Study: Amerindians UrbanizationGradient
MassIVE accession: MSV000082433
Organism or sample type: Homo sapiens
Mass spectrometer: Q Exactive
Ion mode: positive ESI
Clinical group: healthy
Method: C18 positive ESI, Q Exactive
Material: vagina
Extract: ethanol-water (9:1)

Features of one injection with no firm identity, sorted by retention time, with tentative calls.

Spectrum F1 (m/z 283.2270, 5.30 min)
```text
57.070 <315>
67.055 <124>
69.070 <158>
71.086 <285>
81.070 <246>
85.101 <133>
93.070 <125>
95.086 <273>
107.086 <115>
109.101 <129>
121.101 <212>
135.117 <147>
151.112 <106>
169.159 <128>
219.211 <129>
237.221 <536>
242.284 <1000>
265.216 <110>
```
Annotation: Mass differences fit H2O to 265.216, CH2O2 to 237.221, CH2O2 + H2O to 219.211. Ion formula C17H31O3+; adduct and structure open. A better scan would help confirm this. (p = 0.95)

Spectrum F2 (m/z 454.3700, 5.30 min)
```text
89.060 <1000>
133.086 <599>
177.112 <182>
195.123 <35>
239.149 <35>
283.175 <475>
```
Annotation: [M+NH4]+ of C23H48O7; a weak lead is CCCCCCCCCCCOCCOCCOCCOCCOCCOCCO or something close to it. (p = 0.64).
Chance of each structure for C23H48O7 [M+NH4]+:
  0.64 CCCCCCCCCCCOCCOCCOCCOCCOCCOCCO
  0.36 something else

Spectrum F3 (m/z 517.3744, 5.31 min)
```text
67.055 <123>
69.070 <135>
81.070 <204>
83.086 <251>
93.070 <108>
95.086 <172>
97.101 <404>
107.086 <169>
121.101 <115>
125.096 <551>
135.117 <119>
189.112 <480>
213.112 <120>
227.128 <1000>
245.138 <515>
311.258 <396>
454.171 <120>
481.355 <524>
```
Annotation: Mass differences fit 2 H2O to 481.355. Ion formula probably C28H53O8+.

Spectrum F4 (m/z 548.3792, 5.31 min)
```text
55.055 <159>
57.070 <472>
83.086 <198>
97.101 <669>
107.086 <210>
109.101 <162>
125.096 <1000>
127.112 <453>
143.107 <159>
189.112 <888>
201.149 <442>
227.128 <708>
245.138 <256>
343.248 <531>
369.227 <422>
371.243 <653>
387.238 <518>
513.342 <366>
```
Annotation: Mass differences fit H2O + NH3 to 513.342. Ion formula probably C28H54NO9+.

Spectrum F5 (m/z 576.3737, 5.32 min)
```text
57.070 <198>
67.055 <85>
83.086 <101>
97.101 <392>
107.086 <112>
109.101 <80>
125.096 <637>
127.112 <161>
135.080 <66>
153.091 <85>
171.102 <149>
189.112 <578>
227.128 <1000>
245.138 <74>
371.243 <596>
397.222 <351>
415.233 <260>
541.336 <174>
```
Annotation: Mass differences fit H2O + NH3 to 541.336. Ion formula probably C29H54NO10+.

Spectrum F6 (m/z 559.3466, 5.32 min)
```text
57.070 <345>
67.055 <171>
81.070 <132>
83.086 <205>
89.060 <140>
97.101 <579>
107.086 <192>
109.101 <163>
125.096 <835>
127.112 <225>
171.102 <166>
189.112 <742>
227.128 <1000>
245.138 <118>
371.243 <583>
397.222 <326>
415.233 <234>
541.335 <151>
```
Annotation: Mass differences fit H2O to 541.335. Ion formula probably C29H51O10+.

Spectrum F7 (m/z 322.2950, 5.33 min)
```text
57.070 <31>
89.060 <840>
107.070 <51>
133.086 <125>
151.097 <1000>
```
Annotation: [M+NH4]+ of C17H36O4; a weak lead is 2-[2-(2-undecoxyethoxy)ethoxy]ethanol, CCCCCCCCCCCOCCOCCOCCO or something close to it. (p = 0.68).
Chance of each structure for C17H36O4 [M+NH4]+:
  0.68 2-[2-(2-undecoxyethoxy)ethoxy]ethanol, CCCCCCCCCCCOCCOCCOCCO
  0.07 2-[2-[2-(9-methyldecoxy)ethoxy]ethoxy]ethanol, CC(C)CCCCCCCCOCCOCCOCCO
  0.25 something else

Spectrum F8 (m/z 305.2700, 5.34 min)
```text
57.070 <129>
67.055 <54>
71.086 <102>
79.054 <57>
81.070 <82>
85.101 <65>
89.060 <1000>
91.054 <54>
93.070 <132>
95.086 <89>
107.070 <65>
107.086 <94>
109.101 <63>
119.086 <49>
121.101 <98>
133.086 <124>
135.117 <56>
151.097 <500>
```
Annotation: [M+H]+ of C17H36O4; a weak lead is 2-[2-(2-undecoxyethoxy)ethoxy]ethanol, CCCCCCCCCCCOCCOCCOCCO or something close to it. (p = 0.66).
Chance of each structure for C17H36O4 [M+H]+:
  0.66 2-[2-(2-undecoxyethoxy)ethoxy]ethanol, CCCCCCCCCCCOCCOCCOCCO
  0.03 2-[2-[2-(8-methyldecoxy)ethoxy]ethoxy]ethanol, CCC(C)CCCCCCCOCCOCCOCCO
  0.31 something else

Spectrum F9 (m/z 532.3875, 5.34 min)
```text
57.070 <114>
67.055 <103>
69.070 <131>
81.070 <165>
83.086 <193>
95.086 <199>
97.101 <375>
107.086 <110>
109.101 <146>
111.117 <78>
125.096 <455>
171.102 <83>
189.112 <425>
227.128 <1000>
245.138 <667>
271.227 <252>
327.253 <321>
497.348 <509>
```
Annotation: Ion formula probably C28H54NO8+.

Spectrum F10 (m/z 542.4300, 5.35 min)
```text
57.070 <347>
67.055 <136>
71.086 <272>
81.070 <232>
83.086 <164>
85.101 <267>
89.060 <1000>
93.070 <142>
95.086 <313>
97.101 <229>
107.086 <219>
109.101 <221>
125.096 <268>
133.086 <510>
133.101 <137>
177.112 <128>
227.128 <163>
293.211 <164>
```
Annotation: [M+NH4]+ of C27H56O9; a weak lead is CCCCCCCCCCCOCCOCCOCCOCCOCCOCCOCCOCCO or something close to it. (p = 0.51).
Chance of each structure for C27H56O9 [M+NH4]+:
  0.42 CCCCCCCCCCCOCCOCCOCCOCCOCCOCCOCCOCCO
  0.58 something else

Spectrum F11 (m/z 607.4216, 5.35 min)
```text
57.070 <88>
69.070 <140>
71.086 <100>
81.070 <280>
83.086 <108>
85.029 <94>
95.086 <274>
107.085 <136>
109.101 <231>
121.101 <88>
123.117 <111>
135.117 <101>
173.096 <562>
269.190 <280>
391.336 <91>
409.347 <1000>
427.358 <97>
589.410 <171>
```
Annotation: Mass differences fit H2O to 589.410. Likely formula C35H58O8 ([M+H]+, ion C35H59O8+). (p = 0.75)

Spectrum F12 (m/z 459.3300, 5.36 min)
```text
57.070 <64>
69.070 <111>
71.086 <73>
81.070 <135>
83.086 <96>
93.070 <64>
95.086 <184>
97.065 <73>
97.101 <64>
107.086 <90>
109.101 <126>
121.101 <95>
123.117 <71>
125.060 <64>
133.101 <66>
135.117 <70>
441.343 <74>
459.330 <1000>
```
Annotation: Ion formula probably C23H48NaO7+. Another ion of the same compound would help confirm this. (p = 0.66)

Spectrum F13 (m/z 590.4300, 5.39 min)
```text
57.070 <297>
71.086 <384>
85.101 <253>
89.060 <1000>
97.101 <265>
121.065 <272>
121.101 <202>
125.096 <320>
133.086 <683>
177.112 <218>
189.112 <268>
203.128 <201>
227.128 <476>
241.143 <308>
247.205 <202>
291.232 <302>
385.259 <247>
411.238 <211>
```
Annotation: Likely formula C31H56O9 ([M+NH4]+, ion C31H60NO9+). (p = 0.71).
Chance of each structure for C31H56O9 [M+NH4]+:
  0.22 CCCCCCCCCc1ccc(OCCOCCOCCOCCOCCOCCOCCOCCO)cc1
  0.05 CCCCCCC(C)(C)c1ccc(OCCOCCOCCOCCOCCOCCOCCOCCO)cc1
  0.73 something else

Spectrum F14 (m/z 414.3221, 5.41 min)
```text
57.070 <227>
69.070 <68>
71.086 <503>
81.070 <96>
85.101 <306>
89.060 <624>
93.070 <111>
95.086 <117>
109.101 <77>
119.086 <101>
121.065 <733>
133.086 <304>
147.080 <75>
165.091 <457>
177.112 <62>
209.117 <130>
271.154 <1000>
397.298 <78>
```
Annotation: [M+NH4]+ of C23H40O5; a weak lead is nonoxynol 4, CCCCCCCCCc1ccc(OCCOCCOCCOCCO)cc1 or something close to it. (p = 0.51).
Chance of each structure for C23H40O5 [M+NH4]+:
  0.30 CCCCCCC(C)(C)c1ccc(OCCOCCOCCOCCO)cc1
  0.19 nonoxynol 4, CCCCCCCCCc1ccc(OCCOCCOCCOCCO)cc1
  0.51 something else

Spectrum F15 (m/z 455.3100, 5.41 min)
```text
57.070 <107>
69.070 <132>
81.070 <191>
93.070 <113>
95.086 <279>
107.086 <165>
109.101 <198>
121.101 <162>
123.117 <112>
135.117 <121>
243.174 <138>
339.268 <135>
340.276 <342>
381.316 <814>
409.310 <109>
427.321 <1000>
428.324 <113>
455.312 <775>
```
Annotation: Small ions: 109.101 C8H13+, 107.086 C8H11+, 95.086 C7H11+, 81.070 C6H9+, 69.070 C5H9+. Formula: undetermined. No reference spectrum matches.

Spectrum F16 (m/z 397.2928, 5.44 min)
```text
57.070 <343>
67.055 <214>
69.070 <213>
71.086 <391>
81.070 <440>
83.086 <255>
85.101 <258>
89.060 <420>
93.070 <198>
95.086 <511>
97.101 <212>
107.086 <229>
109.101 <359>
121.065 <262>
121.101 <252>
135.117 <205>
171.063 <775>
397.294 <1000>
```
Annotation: Likely formula C23H40O5 ([M+H]+, ion C23H41O5+). A better scan would help confirm this. (p = 0.89).
Chance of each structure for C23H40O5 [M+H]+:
  0.14 CCCCCCC(C)(C)c1ccc(OCCOCCOCCOCCO)cc1
  0.12 nonoxynol 4, CCCCCCCCCc1ccc(OCCOCCOCCOCCO)cc1
  0.74 something else

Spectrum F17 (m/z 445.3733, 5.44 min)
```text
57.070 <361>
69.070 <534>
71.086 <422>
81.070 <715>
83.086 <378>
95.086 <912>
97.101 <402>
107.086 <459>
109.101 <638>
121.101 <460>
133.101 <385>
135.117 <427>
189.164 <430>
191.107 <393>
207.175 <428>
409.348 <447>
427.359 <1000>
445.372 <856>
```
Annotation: Small ions: 109.101 C8H13+, 107.086 C8H11+, 95.086 C7H11+, 81.070 C6H9+, 69.070 C5H9+. Candidate ion formulas, none certain: C26H53O3S+ 0.14. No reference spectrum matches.

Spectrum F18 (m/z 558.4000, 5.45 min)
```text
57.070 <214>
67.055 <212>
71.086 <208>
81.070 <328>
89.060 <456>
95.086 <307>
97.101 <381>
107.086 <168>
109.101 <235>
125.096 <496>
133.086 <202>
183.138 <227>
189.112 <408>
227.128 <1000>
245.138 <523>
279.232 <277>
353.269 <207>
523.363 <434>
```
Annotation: Mass differences fit H2O + NH3 to 523.363. Ion formula probably C30H56NO8+.

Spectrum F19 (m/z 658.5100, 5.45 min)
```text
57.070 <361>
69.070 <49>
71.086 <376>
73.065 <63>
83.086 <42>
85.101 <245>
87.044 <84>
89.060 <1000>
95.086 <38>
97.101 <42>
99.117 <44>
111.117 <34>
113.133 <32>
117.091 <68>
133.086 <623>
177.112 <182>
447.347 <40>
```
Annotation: [M+NH4]+ of C33H68O11; a weak lead is C13-Alcohol-10-ethoxylate, CCCCCCCCCCCCCOCCOCCOCCOCCOCCOCCOCCOCCOCCOCCO or something close to it. (p = 0.53).
Chance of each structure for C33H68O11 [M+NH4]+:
  0.38 C13-Alcohol-10-ethoxylate, CCCCCCCCCCCCCOCCOCCOCCOCCOCCOCCOCCOCCOCCOCCO
  0.04 CC(C)CCCCCCCCCCOCCOCCOCCOCCOCCOCCOCCOCCOCCOCCO
  0.58 something else

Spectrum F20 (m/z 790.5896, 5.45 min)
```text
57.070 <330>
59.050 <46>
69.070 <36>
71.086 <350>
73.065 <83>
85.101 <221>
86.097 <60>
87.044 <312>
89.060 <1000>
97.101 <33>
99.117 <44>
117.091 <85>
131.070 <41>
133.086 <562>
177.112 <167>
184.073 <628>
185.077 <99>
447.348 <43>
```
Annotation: Small ions: 89.060 C4H9O2+, 87.044 C4H7O2+, 85.101 C6H13+, 71.086 C5H11+, 57.070 C4H9+. Formula: undetermined. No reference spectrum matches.

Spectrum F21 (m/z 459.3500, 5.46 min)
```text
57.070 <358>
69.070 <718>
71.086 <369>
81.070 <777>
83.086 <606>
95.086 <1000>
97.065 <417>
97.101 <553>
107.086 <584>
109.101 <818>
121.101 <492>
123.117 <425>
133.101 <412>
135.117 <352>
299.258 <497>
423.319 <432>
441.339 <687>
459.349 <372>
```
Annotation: Mass differences fit H2O to 441.339. Small ions: 109.101 C8H13+, 95.086 C7H11+, 83.086 C6H11+, 81.070 C6H9+, 69.070 C5H9+. Candidate ion formulas, none certain: C26H51O4S+ 0.45. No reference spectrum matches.

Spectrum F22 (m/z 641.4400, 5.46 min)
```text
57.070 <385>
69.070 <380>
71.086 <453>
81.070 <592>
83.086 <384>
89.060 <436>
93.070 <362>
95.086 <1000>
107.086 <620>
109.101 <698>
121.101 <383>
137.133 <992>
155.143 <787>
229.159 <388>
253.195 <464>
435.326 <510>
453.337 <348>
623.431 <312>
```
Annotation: Mass differences fit H2O to 623.431. Ion formula probably C39H61O7+. Another ion of the same compound would help confirm this. (p = 0.88)

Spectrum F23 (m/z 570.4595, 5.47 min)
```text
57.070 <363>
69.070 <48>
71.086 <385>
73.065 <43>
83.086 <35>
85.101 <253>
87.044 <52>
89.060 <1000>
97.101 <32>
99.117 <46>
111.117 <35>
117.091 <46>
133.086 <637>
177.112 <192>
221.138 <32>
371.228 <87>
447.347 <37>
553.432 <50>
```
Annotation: [M+NH4]+ of C29H60O9; a weak lead is CCCCCCCCCCCCCOCCOCCOCCOCCOCCOCCOCCOCCO or something close to it. (p = 0.52).
Chance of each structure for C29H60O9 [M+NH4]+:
  0.41 CCCCCCCCCCCCCOCCOCCOCCOCCOCCOCCOCCOCCO
  0.10 CC(C)CCCCCCCCCCOCCOCCOCCOCCOCCOCCOCCOCCO
  0.49 something else

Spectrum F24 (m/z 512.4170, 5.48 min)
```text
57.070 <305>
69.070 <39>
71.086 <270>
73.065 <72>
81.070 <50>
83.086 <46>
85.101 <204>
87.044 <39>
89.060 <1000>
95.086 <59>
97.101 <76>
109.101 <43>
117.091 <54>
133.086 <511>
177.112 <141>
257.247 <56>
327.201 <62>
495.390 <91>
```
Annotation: [M+NH4]+ of C26H54O8; a weak lead is Dodecylheptaglycol, CCCCCCCCCCCCOCCOCCOCCOCCOCCOCCOCCO or something close to it. (p = 0.52).
Chance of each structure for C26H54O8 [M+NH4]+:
  0.52 Dodecylheptaglycol, CCCCCCCCCCCCOCCOCCOCCOCCOCCOCCOCCO
  0.48 something else

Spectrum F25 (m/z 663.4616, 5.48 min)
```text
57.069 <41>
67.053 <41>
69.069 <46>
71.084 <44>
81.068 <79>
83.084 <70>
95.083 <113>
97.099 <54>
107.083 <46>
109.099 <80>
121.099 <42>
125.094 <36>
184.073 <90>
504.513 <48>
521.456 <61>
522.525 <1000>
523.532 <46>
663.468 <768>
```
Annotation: Ion formula probably C33H68NaO11+. Another ion of the same compound would help confirm this. Some main peaks are unassigned, so the spectrum may be mixed.
